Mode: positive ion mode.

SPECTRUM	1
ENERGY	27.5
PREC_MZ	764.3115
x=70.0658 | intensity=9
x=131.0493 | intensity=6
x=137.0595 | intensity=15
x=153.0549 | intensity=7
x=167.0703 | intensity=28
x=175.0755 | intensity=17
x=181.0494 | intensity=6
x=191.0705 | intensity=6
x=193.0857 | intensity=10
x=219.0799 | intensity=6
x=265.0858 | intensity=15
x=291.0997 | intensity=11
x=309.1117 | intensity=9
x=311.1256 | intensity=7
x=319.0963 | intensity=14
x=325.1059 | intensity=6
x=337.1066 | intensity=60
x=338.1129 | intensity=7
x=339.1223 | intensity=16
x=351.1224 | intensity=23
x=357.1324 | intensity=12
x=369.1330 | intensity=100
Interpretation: C37H50NO16+; most likely C37H46O16 as [M+NH4]+. No structure assigned. (p = 0.88).
Peak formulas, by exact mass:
  369.1330 = C21H21O6+
  351.1224 = C21H19O5+
  319.0963 = C20H15O4+
  265.0858 = C17H13O3+
  219.0799 = C16H11O+
  193.0857 = C11H13O3+
  191.0705 = C11H11O3+
  181.0494 = C9H9O4+
  175.0755 = C11H11O2+
  167.0703 = C9H11O3+
  153.0549 = C8H9O3+
  137.0595 = C8H9O2+
  131.0493 = C9H7O+

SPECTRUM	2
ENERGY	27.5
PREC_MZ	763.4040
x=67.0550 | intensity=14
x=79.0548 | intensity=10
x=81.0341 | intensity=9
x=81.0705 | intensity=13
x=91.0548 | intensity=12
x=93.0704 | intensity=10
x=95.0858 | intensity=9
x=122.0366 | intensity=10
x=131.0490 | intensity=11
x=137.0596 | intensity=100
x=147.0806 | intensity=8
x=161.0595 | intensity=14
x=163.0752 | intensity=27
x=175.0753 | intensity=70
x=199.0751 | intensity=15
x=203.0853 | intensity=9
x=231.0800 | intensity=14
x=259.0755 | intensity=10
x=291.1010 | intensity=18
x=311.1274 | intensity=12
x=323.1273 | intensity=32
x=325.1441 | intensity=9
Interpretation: Low-mass fragments fit 131.0490 C9H7O+, 95.0858 C7H11+, 93.0704 C7H9+, 91.0548 C7H7+, 81.0705 C6H9+, 81.0341 C5H5O+, 79.0548 C6H7+. No formula scored well. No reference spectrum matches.

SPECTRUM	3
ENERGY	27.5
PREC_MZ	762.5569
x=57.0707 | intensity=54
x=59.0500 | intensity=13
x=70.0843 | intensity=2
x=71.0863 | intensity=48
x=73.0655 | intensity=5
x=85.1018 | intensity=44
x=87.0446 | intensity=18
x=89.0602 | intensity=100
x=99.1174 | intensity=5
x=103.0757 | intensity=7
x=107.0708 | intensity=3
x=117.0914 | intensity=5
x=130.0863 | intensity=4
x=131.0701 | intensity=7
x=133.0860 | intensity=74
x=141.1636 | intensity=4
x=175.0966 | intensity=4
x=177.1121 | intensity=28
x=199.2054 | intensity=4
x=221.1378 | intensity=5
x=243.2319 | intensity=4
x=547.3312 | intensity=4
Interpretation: C37H80NO14+; most likely C37H76O14 as [M+NH4]+. No structure assigned. Class: Organooxygen compounds. (p = 0.87).
Chance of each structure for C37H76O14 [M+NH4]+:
  CCCCCCCCCCCOCCOCCOCCOCCOCCOCCOCCOCCOCCOCCOCCOCCOCCO (0.46)
  none of these (0.54)
Peak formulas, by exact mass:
  243.2319 = C15H31O2+
  177.1121 = C8H17O4+
  175.0966 = C8H15O4+
  141.1636 = C10H21+
  133.0860 = C6H13O3+
  131.0701 = C6H11O3+
  117.0914 = C6H13O2+
  103.0757 = C5H11O2+
  99.1174 = C7H15+
  89.0602 = C4H9O2+
  87.0446 = C4H7O2+
  85.1018 = C6H13+
  73.0655 = C4H9O+
  71.0863 = C5H11+
  59.0500 = C3H7O+
  57.0707 = C4H9+

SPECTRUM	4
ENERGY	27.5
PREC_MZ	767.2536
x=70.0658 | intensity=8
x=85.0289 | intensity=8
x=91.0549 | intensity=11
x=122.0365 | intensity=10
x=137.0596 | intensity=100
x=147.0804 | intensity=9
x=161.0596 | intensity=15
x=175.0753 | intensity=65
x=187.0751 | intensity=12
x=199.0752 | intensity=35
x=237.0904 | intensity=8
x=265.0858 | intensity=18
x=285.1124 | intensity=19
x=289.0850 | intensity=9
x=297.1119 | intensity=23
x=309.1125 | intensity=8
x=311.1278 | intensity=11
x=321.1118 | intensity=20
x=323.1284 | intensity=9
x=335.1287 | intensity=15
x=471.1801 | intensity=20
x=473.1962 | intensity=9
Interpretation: Low-mass fragments fit 147.0804 C10H11O+, 91.0549 C7H7+, 85.0289 C4H5O2+. No formula scored well. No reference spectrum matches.

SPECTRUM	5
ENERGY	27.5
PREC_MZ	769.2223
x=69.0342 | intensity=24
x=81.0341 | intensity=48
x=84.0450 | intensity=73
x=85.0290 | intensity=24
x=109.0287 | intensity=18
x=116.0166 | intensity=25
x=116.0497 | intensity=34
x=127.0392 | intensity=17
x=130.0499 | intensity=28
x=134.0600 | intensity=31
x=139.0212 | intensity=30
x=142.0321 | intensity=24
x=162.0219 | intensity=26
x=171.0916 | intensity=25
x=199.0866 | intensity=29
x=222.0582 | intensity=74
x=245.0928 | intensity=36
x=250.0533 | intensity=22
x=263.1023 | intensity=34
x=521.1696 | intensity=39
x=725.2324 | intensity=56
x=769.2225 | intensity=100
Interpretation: Low-mass fragments fit 171.0916 C11H11N2+, 134.0600 C8H8NO+, 130.0499 C5H8NO3+, 127.0392 C6H7O3+, 116.0497 C8H6N+, 109.0287 C6H5O2+, 85.0290 C4H5O2+, 84.0450 C4H6NO+, 81.0341 C5H5O+. Commonly read as 84.0450 (glutamate or glutamine fragment), though other structures fit. No formula scored well. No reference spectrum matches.

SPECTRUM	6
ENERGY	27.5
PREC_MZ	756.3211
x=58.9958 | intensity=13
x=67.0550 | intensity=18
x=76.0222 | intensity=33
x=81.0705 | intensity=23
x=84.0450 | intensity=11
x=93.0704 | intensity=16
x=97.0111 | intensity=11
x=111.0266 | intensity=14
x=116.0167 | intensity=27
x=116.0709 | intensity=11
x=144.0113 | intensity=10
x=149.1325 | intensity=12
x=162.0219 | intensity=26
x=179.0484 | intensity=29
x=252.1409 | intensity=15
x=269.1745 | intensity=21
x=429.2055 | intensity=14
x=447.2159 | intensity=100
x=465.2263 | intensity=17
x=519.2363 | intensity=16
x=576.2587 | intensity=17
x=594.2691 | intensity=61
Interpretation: Losses from the precursor: C6H10O5 to 594.2691, C6H12O6 to 576.2587. Low-mass fragments fit 149.1325 C11H17+, 116.0709 C5H10NO2+, 93.0704 C7H9+, 84.0450 C4H6NO+, 81.0705 C6H9+. No formula scored well. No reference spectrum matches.

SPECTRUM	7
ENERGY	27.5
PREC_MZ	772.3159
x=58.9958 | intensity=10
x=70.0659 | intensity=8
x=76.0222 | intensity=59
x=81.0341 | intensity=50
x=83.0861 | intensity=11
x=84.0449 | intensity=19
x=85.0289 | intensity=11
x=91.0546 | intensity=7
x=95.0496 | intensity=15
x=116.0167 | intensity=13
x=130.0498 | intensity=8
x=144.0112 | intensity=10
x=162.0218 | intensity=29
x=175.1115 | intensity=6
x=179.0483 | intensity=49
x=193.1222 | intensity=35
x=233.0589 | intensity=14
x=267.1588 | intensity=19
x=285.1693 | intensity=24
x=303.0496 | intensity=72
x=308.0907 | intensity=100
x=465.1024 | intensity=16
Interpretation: Low-mass fragments fit 130.0498 C5H8NO3+, 95.0496 C6H7O+, 91.0546 C7H7+, 85.0289 C4H5O2+, 84.0449 C4H6NO+, 83.0861 C6H11+, 81.0341 C5H5O+. Commonly read as 84.0449 (glutamate or glutamine fragment), though other structures fit. No formula scored well. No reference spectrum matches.

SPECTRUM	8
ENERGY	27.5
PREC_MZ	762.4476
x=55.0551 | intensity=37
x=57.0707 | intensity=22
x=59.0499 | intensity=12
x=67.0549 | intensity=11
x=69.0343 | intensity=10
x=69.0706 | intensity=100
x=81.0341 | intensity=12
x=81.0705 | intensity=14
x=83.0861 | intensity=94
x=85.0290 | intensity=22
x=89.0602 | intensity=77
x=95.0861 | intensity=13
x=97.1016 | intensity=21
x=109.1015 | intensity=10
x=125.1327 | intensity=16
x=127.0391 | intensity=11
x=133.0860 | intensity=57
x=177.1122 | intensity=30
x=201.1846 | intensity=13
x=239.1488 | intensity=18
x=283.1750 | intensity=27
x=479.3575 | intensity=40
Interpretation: Low-mass fragments fit 133.0860 C6H13O3+, 127.0391 C6H7O3+, 125.1327 C9H17+, 109.1015 C8H13+, 97.1016 C7H13+, 95.0861 C7H11+, 89.0602 C4H9O2+, 85.0290 C4H5O2+, 83.0861 C6H11+, 81.0341 C5H5O+. Commonly read as 133.0860 (polyethylene glycol unit), 89.0602 (polyethylene glycol unit), though other structures fit. No formula scored well. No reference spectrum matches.

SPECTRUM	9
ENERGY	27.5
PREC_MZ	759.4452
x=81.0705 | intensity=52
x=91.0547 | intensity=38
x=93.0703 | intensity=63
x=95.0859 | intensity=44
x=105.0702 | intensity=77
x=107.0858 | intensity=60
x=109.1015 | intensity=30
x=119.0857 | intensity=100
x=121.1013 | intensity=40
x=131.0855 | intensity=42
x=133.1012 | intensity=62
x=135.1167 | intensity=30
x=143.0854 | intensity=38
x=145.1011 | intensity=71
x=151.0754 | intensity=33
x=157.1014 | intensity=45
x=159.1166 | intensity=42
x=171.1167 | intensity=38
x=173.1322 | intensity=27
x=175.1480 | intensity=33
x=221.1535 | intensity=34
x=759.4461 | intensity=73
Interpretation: Candidate ion formulas, none certain: C46H63O9+ 0.52. Top candidate: [M+H]+ of C46H62O9. Assuming C46H63O9+: assigned ions: 221.1535 C14H21O2+, 175.1480 C13H19+, 173.1322 C13H17+, 171.1167 C13H15+, 159.1166 C12H15+, 157.1014 C12H13+, 151.0754 C9H11O2+, 145.1011 C11H13+, 143.0854 C11H11+, 135.1167 C10H15+, 133.1012 C10H13+, 131.0855 C10H11+, 121.1013 C9H13+, 119.0857 C9H11+, 109.1015 C8H13+, 107.0858 C8H11+, 105.0702 C8H9+, 95.0859 C7H11+, 93.0703 C7H9+, 91.0547 C7H7+, 81.0705 C6H9+. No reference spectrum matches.

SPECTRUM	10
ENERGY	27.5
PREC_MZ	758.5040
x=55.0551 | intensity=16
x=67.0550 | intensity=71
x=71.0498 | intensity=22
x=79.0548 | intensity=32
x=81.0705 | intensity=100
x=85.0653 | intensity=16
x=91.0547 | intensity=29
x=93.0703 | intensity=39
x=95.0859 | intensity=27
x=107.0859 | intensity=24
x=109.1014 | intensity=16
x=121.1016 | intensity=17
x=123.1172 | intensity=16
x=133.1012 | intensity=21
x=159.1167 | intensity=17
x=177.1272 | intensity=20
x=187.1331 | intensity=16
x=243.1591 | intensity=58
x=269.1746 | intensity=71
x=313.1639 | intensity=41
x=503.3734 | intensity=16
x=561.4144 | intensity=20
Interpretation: Best ion formula, uncertain: C40H72NO12+. (p = 0.59).
Peak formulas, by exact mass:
  503.3734 = C31H51O5+
  269.1746 = C15H25O4+
  243.1591 = C13H23O4+
  187.1331 = C10H19O3+
  177.1272 = C12H17O+
  159.1167 = C12H15+
  133.1012 = C10H13+
  123.1172 = C9H15+
  121.1016 = C9H13+
  109.1014 = C8H13+
  107.0859 = C8H11+
  95.0859 = C7H11+
  93.0703 = C7H9+
  91.0547 = C7H7+
  85.0653 = C5H9O+
  81.0705 = C6H9+
  79.0548 = C6H7+
  71.0498 = C4H7O+
  67.0550 = C5H7+
  55.0551 = C4H7+

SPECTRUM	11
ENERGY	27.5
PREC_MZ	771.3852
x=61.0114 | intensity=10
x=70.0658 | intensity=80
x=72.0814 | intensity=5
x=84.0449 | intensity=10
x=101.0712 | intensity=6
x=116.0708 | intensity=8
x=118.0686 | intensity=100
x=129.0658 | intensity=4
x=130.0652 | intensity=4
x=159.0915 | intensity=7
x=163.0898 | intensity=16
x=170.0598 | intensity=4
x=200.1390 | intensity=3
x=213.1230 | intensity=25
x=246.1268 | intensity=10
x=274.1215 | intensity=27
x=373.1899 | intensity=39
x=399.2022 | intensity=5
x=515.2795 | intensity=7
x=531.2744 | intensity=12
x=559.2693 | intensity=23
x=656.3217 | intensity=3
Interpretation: C37H55N8O8S+; most likely C37H54N8O8S as [M+H]+. No structure assigned. (p = 0.74).
Chance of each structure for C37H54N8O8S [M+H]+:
  CNC(CCSC)C(=O)NC(CCC(N)=O)C(=O)NC(C(=O)NC(Cc1c[nH]c2ccccc12)C(=O)N1CCCC1C(=O)N1CCCC1C(=O)O)C(C)C (in silico) (0.11)
  none of these (0.89)
Peak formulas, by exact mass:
  246.1268 = C10H20N3O2S+
  213.1230 = C10H17N2O3+
  163.0898 = C6H15N2OS+
  159.0915 = C10H11N2+
  118.0686 = C5H12NS+
  116.0708 = C5H10NO2+
  101.0712 = C4H9N2O+
  84.0449 = C4H6NO+
  72.0814 = C4H10N+
  70.0658 = C4H8N+
  61.0114 = C2H5S+

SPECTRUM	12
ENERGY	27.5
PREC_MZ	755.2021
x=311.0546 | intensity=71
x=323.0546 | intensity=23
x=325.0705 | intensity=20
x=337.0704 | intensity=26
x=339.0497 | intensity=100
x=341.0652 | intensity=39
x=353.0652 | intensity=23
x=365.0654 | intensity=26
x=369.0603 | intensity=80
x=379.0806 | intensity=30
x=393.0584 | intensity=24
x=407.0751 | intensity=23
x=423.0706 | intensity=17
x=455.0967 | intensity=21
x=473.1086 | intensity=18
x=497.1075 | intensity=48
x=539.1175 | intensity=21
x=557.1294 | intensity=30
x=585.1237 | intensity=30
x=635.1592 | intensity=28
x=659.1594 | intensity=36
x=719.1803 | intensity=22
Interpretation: Best ion formula, uncertain: C33H39O20+.

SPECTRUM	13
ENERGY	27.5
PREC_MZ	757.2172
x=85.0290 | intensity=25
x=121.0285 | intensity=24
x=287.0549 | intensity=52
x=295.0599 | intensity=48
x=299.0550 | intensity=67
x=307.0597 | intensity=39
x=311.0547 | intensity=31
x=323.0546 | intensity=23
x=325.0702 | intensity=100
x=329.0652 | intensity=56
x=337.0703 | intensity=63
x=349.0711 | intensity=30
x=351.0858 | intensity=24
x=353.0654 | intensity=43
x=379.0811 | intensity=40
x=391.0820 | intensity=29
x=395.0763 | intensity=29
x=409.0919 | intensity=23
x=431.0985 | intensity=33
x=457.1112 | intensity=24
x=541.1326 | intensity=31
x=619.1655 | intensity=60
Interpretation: Composition C33H41O20+; not identified further. (p = 1.00).
Peak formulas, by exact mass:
  619.1655 = C29H31O15+
  431.0985 = C21H19O10+
  409.0919 = C22H17O8+
  395.0763 = C21H15O8+
  391.0820 = C22H15O7+
  379.0811 = C21H15O7+
  353.0654 = C19H13O7+
  349.0711 = C20H13O6+
  311.0547 = C17H11O6+
  299.0550 = C16H11O6+
  295.0599 = C17H11O5+
  287.0549 = C15H11O6+
  121.0285 = C7H5O2+
  85.0290 = C4H5O2+

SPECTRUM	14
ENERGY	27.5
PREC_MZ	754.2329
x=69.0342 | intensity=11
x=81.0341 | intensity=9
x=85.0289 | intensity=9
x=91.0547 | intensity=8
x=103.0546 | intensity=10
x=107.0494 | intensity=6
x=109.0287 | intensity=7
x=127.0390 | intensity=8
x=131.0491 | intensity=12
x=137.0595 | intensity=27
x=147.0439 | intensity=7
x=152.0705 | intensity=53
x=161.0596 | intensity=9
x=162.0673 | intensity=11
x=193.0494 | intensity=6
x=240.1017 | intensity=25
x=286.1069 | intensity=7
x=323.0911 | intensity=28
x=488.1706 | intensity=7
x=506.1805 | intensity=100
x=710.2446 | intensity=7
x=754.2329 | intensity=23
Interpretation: Low-mass fragments fit 152.0705 C8H10NO2+, 131.0491 C9H7O+, 127.0390 C6H7O3+, 109.0287 C6H5O2+, 107.0494 C7H7O+, 103.0546 C8H7+, 91.0547 C7H7+, 85.0289 C4H5O2+, 81.0341 C5H5O+. No formula scored well. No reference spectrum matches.

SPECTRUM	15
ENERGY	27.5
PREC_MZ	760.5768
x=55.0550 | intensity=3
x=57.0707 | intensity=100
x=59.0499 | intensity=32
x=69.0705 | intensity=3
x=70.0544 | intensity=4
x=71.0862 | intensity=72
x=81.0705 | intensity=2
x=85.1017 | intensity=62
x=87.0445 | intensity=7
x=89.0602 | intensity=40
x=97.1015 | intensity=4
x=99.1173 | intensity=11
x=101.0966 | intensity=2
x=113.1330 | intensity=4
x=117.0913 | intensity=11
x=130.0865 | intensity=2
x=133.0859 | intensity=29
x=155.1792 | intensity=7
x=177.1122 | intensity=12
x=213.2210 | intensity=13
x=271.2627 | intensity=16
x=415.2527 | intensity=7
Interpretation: C38H82NO13+; most likely C38H78O13 as [M+NH4]+. No structure assigned. (p = 0.76).
Chance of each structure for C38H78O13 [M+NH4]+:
  CCCCCCCCCCOCC(C)OCC(C)OCC(C)OCC(C)OCCOCCOCCOCCOCCOCCOCCOCCO (in silico) (0.21)
  none of these (0.79)
Peak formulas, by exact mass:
  213.2210 = C14H29O+
  177.1122 = C8H17O4+
  155.1792 = C11H23+
  133.0859 = C6H13O3+
  117.0913 = C6H13O2+
  99.1173 = C7H15+
  89.0602 = C4H9O2+
  87.0445 = C4H7O2+
  85.1017 = C6H13+
  71.0862 = C5H11+
  59.0499 = C3H7O+
  57.0707 = C4H9+

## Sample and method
Organism listed for the study: Passiflora edulis
MS platform: Q Exactive
Dataset: Reference metabolome of Passiflora edulis, several tissues, redundant spectra removed
